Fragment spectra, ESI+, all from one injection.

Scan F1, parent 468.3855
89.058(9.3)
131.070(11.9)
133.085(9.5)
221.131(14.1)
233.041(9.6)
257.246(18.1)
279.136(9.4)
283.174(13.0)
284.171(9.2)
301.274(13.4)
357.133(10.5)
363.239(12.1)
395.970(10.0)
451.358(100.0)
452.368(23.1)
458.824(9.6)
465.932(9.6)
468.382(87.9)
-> Neutral losses: NH3 to 451.358. Low-mass fragments fit 89.058 C4H9O2+. Formula candidates: C26H50N3O4+ (55% of fragment height). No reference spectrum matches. RT 6.7 min.

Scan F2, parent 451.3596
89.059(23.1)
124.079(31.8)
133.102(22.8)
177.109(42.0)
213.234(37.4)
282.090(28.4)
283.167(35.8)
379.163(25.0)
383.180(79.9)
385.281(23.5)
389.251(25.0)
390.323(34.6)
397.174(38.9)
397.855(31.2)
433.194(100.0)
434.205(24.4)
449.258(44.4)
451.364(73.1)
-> Ion formula probably C24H51O7+. This scan alone may not settle the call. Some main peaks are unassigned, so the spectrum may be mixed. RT 6.7 min.

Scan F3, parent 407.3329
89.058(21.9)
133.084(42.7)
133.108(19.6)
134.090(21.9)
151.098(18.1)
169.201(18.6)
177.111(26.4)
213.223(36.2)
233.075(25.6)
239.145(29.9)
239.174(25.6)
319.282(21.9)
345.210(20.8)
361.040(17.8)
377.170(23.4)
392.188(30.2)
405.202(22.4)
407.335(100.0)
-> Ion formula C22H47O6+; adduct and structure open. This scan alone may not settle the call. Some main peaks are unassigned, so the spectrum may be mixed. RT 6.7 min.

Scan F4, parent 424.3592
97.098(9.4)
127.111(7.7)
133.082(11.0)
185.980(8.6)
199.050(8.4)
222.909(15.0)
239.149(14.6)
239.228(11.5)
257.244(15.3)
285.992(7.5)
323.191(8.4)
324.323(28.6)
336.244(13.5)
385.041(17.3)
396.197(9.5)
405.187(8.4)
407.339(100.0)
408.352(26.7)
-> Formula candidates: C26H50NOS+ (29% of fragment height). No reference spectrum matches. RT 6.7 min.

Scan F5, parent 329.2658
81.070(5.4) "C6H9+"
83.085(7.5) "C6H11+"
95.086(9.8) "C7H11+"
97.100(8.7) "C7H13+"
103.039(13.5) "C4H7O3+"
109.100(11.0) "C8H13+"
121.101(12.4) "C9H13+"
123.116(10.1) "C9H15+"
135.116(11.9) "C10H15+"
149.126(8.7)
219.209(50.2) "C16H27+"
220.212(13.3)
237.220(100.0) "C16H29O+ (C3H8O3 lost)"
238.223(14.7)
255.228(17.5)
311.258(53.2) "C19H35O3+ (H2O lost)"
312.261(8.3)
329.266(84.0) "C19H37O4+ precursor"
-> Probably MG 16:1, C19H36O4, as [M+H]+. Confidence 0.76. RT 6.7 min.

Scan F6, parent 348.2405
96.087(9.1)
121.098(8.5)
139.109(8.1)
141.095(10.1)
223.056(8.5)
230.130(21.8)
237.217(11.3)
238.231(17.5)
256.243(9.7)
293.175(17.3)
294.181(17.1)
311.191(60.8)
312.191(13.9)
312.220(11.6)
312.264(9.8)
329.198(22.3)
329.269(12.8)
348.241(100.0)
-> Neutral losses: HCl to 312.264, 2 H2O to 312.220. No confident formula. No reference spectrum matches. RT 6.8 min.

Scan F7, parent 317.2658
85.104(17.8)
95.086(17.8) "C7H11+"
99.117(16.7) "C7H15+"
109.101(13.4) "C8H13+"
123.114(14.4)
125.134(20.3) "C9H17+"
137.132(31.8) "C10H17+"
176.063(8.0)
225.220(44.0) "C15H29O+ (C3H8O3 lost)"
226.218(12.4)
286.715(11.4)
297.106(21.1)
297.171(9.0)
297.306(11.7)
299.258(100.0) "C18H35O3+ (H2O lost)"
300.277(21.9)
315.169(11.2)
315.260(15.2)
-> Ion C18H37O4+, likely [M+H]+ of C18H36O4; structure open. Confidence 0.74. RT 6.8 min.

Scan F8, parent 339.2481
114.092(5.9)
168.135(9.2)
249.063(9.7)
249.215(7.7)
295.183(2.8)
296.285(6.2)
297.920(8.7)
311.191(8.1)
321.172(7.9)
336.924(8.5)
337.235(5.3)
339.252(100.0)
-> Ion formula C18H36NaO4+; adduct and structure open. Another ion of the same compound would help confirm this. RT 6.8 min.

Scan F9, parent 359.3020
95.087(4.9) "C7H11+"
107.089(5.7)
109.101(6.3) "C8H13+"
135.118(8.3) "C10H15+"
149.130(8.4)
150.134(5.0)
161.131(5.6) "C12H17+"
163.145(11.1)
175.144(8.0)
189.162(16.7) "C14H21+"
203.179(4.9) "C15H23+"
217.194(7.2) "C16H25+"
291.239(5.0)
292.255(5.0)
299.272(32.4) "C22H35+ (CH4N2O lost)"
316.296(4.2)
342.278(6.5) "C23H36NO+ (NH3 lost)"
359.303(100.0) "C23H39N2O+ precursor"
-> Ion formula probably C23H39N2O+. This scan alone may not settle the call. Confidence 0.75. RT 6.8 min.

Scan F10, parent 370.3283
88.076(5.2) "C4H10NO+"
106.086(53.5) "C4H12NO2+"
149.127(5.7)
175.991(4.7)
225.216(2.5)
252.231(6.0) "C16H30NO+"
274.260(5.8)
278.091(4.4)
281.150(3.3)
301.162(6.2)
309.278(10.7) "C20H37O2+ (C2H7NO lost)"
312.211(3.3)
324.979(4.1)
329.207(5.2)
340.025(4.6)
352.314(4.3)
368.431(3.4)
370.330(100.0) "C22H44NO3+ precursor"
-> Ion formula C22H44NO3+; adduct and structure open. This scan alone may not settle the call. Confidence 0.98. RT 6.8 min.

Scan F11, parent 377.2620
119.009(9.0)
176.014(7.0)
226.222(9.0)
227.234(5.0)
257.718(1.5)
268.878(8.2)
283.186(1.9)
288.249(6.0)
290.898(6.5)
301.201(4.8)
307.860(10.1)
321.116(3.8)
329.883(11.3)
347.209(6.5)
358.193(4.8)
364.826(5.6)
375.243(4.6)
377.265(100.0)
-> Ion formula probably C21H38NaO4+. Another ion of the same compound would help confirm this. RT 6.9 min.

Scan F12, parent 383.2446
107.070(100.0) "C4H11O3+"
107.093(8.4)
108.073(32.4)
180.095(6.6)
187.026(21.5)
200.026(8.0)
217.035(7.7)
240.913(8.9)
257.170(6.3)
303.287(29.2) "C18H39O3+ (SO3 lost)"
317.206(4.8)
321.286(4.3)
330.070(9.7)
336.316(1.9)
342.023(2.0)
365.147(8.3)
366.226(8.4)
377.195(9.0)
-> Ion formula probably C18H39O6S+. Another ion of the same compound would help confirm this. Confidence 0.53. RT 6.9 min.

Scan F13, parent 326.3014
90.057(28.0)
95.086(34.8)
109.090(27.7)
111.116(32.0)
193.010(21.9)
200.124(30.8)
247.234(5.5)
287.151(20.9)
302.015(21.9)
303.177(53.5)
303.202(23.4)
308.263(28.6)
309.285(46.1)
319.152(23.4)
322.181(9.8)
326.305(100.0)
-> Ion formula probably C20H40NO2+. This scan alone may not settle the call. RT 7.0 min.

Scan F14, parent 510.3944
107.068(8.1)
133.084(11.4)
251.073(6.0)
255.231(100.0) "C16H31O2+"
256.233(23.9)
257.261(7.2)
260.035(10.4)
277.091(7.1)
281.245(11.1)
294.887(9.4)
341.224(8.9)
355.205(6.7)
407.162(6.8)
426.222(8.3)
437.235(7.5)
489.989(6.2)
493.373(20.7) "C26H53O8+ (NH3 lost)"
510.401(12.9) "C26H56NO8+ precursor"
-> Ion C26H56NO8+, likely [M+NH4]+ of C26H52O8; structure open. This scan alone may not settle the call. Confidence 0.80. RT 7.0 min.
Chance of each structure for C26H52O8 [M+NH4]+: CCCCCCCCCCCCCC(=O)OCCOCCOCCOCCOCCOCCO (0.47); not listed (0.53)

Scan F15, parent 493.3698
89.059(7.0) "C4H9O2+"
121.099(8.5)
170.961(10.7)
177.110(6.8)
220.930(8.9)
233.069(9.8)
240.926(9.4)
255.233(100.0) "C16H31O2+"
257.244(11.7)
281.243(18.0)
298.184(7.4)
344.212(7.3)
407.343(7.6)
442.305(7.4)
450.229(9.8)
451.805(8.4)
491.763(7.4)
493.376(20.3) "C26H53O8+ precursor"
-> Ion C26H53O8+, likely [M+H]+ of C26H52O8; structure open. This scan alone may not settle the call. Confidence 0.76. RT 7.0 min.
Chance of each structure for C26H52O8 [M+H]+: CCCCCCCCCCCCCC(=O)OCCOCCOCCOCCOCCOCCO (0.47); not listed (0.53)

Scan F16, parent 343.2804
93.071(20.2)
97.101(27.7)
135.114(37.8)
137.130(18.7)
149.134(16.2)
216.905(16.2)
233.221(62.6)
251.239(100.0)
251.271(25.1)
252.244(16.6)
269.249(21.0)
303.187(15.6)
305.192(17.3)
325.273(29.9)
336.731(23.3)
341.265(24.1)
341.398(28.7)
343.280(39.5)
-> Ion formula probably C20H39O4+. This scan alone may not settle the call. Some main peaks are unassigned, so the spectrum may be mixed. RT 7.0 min.

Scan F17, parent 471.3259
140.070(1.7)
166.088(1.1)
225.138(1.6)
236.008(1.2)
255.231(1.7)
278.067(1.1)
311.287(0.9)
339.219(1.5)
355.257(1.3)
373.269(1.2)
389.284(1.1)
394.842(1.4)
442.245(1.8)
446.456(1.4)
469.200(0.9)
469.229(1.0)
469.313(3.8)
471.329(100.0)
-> Ion formula probably C24H48NaO7+. Another ion of the same compound would help confirm this. RT 7.0 min.

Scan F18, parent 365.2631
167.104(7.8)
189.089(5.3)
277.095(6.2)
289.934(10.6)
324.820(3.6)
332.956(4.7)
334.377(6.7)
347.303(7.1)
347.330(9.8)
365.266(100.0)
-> Ion formula C20H38NaO4+; adduct and structure open. Another ion of the same compound would help confirm this. RT 7.0 min.

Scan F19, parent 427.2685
85.102(12.0) "C6H13+"
89.061(16.4) "C4H9O2+"
133.085(27.3) "C6H13O3+"
151.096(100.0) "C6H15O4+"
152.083(11.2)
181.061(15.2)
189.093(14.0)
228.946(10.2)
277.019(10.9)
293.913(18.5)
326.205(12.2)
333.209(10.2) "C17H33O4S+ (C3H10O3 lost)"
337.204(12.8) "C16H33O5S+ (C4H10O2 lost)"
343.219(25.8)
347.312(51.9) "C20H43O4+ (SO3 lost)"
348.316(14.0)
382.338(10.9)
419.036(10.6)
-> [M+H]+ of C20H42O7S; a weak lead is 2-[2-(2-tetradecoxyethoxy)ethoxy]ethyl hydrogen sulfate, CCCCCCCCCCCCCCOCCOCCOCCOS(=O)(=O)O or something close to it. Class: Organic sulfuric acids and derivatives. This scan alone may not settle the call. Confidence 0.54. RT 7.0 min.
Chance of each structure for C20H42O7S [M+H]+: 2-[2-(2-tetradecoxyethoxy)ethoxy]ethyl hydrogen sulfate, CCCCCCCCCCCCCCOCCOCCOCCOS(=O)(=O)O (0.54); not listed (0.46)

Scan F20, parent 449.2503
109.100(2.7)
260.071(3.1)
269.247(2.9)
271.102(3.1)
282.249(3.5)
285.243(2.9)
319.196(2.1)
330.816(2.3)
369.297(100.0) "C20H42NaO4+ (SO3 lost)"
369.362(2.6)
370.298(24.2)
375.813(2.8)
387.289(4.5)
407.844(2.9)
429.305(2.0)
430.997(2.7)
440.347(2.1)
447.276(5.0)
-> [M+Na]+ of C20H42O7S; a weak lead is 2-[2-(2-tetradecoxyethoxy)ethoxy]ethyl hydrogen sulfate, CCCCCCCCCCCCCCOCCOCCOCCOS(=O)(=O)O or something close to it. Class: Organic sulfuric acids and derivatives. Confidence 0.70. RT 7.0 min.
Chance of each structure for C20H42O7S [M+Na]+: 2-[2-(2-tetradecoxyethoxy)ethoxy]ethyl hydrogen sulfate, CCCCCCCCCCCCCCOCCOCCOCCOS(=O)(=O)O (0.70); not listed (0.30)

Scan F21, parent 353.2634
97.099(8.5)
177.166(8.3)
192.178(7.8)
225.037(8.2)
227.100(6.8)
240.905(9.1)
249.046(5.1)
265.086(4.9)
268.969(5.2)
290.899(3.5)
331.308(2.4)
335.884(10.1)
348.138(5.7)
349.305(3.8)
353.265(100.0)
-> Ion formula probably C19H38NaO4+. Another ion of the same compound would help confirm this. RT 7.2 min.

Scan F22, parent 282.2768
85.064(4.5) "C5H9O+"
109.100(11.6) "C8H13+"
111.116(4.3) "C8H15+"
114.094(6.6)
123.119(6.9)
124.114(5.9) "C8H14N+"
126.098(4.7)
128.115(4.1)
135.114(4.3)
139.118(5.8)
139.149(5.1) "C10H19+"
142.124(4.5) "C8H16NO+"
170.156(12.1) "C10H20NO+"
183.177(5.0) "C12H23O+ (C6H13N lost)"
191.176(3.9)
247.240(9.1) "C18H31+ (H2O + NH3 lost)"
265.253(26.5) "C18H33O+ (NH3 lost)"
282.278(100.0) "C18H36NO+ precursor"
-> Probably FA 18:1 amide, C18H35NO, as [M+H]+. Confidence 0.74. RT 7.2 min.

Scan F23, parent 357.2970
85.118(5.9)
99.081(6.0) "C6H11O+"
111.117(7.2) "C8H15+"
125.132(6.0) "C9H17+"
135.125(5.6)
165.166(7.7)
176.121(5.8)
177.164(9.0) "C13H21+"
180.134(5.6)
247.240(52.3) "C18H31+"
248.240(11.1)
265.253(100.0) "C18H33O+ (C3H8O3 lost)"
266.254(23.1)
283.262(8.3) "C18H35O2+ (C3H6O2 lost)"
332.303(5.8)
339.287(44.6) "C21H39O3+ (H2O lost)"
340.291(26.3)
357.299(37.3) "C21H41O4+ precursor"
-> Ion C21H41O4+, likely [M+H]+ of C21H40O4; structure open. Confidence 0.80. RT 7.3 min.

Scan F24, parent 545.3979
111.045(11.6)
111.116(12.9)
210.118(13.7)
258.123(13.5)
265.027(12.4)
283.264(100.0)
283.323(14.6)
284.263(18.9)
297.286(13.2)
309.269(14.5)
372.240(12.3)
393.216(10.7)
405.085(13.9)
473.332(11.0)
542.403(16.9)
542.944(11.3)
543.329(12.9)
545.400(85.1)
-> Ion formula probably C28H58NaO8+. Another ion of the same compound would help confirm this. RT 7.3 min.

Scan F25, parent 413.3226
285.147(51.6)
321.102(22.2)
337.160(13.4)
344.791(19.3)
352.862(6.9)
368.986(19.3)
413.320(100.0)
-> Ion formula C22H46NaO5+; adduct and structure open. Another ion of the same compound would help confirm this. Some main peaks are unassigned, so the spectrum may be mixed. RT 7.4 min.

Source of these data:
Sample origin: Homo sapiens
Instrument: maXis
Study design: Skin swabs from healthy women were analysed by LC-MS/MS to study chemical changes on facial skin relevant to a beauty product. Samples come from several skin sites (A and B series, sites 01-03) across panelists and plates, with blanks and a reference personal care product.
Sample metadata: extract: ethanol-water 1:1; material: facial skin swab; clinical group: healthy; method: C18 reverse phase, ESI positive, maXis
Project: Shiseido skin samples
Tags: skin, beauty products
MassIVE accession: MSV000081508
